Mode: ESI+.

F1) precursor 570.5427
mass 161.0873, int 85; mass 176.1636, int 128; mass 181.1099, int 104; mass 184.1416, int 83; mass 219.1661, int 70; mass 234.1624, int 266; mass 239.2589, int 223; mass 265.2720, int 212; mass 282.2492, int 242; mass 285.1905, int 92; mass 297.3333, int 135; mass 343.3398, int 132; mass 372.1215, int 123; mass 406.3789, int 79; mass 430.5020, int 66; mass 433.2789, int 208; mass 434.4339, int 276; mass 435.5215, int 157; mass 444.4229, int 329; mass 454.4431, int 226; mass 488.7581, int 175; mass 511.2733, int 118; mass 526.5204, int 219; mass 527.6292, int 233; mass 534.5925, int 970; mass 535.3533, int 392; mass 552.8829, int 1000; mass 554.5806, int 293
Ion formula probably C35H72NO4+. Eluted at 3941 s.

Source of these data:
Organism or sample type: Mus musculus
Acquired on: LTQ Orbitrap Velos
Study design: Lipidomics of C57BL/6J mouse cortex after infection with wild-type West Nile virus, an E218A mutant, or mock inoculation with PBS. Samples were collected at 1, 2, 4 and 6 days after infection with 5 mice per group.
This injection: method: LC-MS/MS lipidomics, positive mode, C18 150 mm; material: brain cortex; extract: MPLEx chloroform/methanol, lipid phase; time: 6 days; strain: C57BL/6J; treatment: mock (PBS)
Title: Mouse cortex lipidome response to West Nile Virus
